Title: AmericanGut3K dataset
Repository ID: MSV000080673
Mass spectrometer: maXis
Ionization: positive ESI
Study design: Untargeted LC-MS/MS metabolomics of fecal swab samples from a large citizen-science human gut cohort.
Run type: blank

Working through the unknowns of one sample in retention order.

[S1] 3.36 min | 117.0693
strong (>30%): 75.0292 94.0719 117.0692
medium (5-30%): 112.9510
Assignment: Tentative composition C9H9+. This scan alone may not settle the call. Much of the strong signal is not assigned to this ion.

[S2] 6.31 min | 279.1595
strong (>30%): 149.0238 [C8H5O3+]
medium (5-30%): 86.1061 87.0781 97.9909 150.0234 167.0040 168.0416 201.0475 216.9127 233.1224 238.1247
weak (<5%): 203.0839 205.0820 223.0967 [C12H15O4+ loss of C4H8]
Assignment: Ion C16H23O4+, likely [M+H]+ of C16H22O4; structure open. Likely class: Benzene and substituted derivatives. Confidence 0.84.
Ranked candidates for C16H22O4 [M+H]+: Dibutyl phthalate, CCCCOC(=O)c1ccccc1C(=O)OCCCC (44%); Diisobutyl phthalate, CC(C)COC(=O)c1ccccc1C(=O)OCC(C)C (4%); none of these (52%)

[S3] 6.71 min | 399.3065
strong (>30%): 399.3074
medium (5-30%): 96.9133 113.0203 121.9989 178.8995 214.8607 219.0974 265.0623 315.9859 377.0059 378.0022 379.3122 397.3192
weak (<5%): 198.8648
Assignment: Tentative composition C21H44NaO5+. Another ion of the same compound would help confirm this.

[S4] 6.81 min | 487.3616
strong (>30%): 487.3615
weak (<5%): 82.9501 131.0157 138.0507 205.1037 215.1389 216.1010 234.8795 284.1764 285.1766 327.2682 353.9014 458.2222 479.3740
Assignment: Tentative composition C25H52NaO7+. Another ion of the same compound would help confirm this.

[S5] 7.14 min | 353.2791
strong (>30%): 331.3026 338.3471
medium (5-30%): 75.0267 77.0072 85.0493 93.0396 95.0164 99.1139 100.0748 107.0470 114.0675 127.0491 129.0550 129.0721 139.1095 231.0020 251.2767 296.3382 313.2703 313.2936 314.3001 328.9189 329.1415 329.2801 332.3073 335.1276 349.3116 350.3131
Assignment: Low-mass fragments fit 129.0550 C6H9O3+.

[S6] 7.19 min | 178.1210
strong (>30%): 178.1210 [C9H17NNaO+ precursor]
medium (5-30%): 91.0542 [C7H7+ loss of C2H10NNaO] 119.0434 168.0546
Assignment: Ion C9H17NNaO+, likely [M+Na]+ of C9H17NO; structure open. This scan alone may not settle the call. Confidence 0.82.
Ranked candidates for C9H17NO [M+Na]+: 3-hexoxypropanenitrile, CCCCCCOCCC#N (8%); 3-(2-ethylbutoxy)propanenitrile, CCC(CC)COCCC#N (3%); none of these (89%)

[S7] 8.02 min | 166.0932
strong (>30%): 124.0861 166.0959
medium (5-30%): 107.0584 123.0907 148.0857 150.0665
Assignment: Unassigned.

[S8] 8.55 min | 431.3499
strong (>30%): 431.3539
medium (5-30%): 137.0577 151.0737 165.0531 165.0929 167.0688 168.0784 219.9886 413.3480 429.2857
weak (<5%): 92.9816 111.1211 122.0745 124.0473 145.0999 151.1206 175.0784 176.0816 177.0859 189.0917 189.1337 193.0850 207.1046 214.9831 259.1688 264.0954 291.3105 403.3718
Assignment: Tentative composition C28H47O3+. This scan alone may not settle the call.

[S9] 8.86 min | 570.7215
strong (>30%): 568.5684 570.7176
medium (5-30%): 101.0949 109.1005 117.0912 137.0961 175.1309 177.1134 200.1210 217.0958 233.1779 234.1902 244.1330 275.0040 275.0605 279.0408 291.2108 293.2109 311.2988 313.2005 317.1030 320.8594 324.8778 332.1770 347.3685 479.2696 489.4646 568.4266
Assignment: Low-mass fragments fit 137.0961 C9H13O+, 117.0912 C6H13O2+, 109.1005 C8H13+.

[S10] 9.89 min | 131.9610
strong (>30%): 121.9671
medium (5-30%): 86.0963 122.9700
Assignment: Likely inorganic or metal-containing ion. Confidence 0.80.

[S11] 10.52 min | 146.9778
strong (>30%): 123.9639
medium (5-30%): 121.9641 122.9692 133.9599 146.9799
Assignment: Likely inorganic or metal-containing ion. Confidence 0.80.
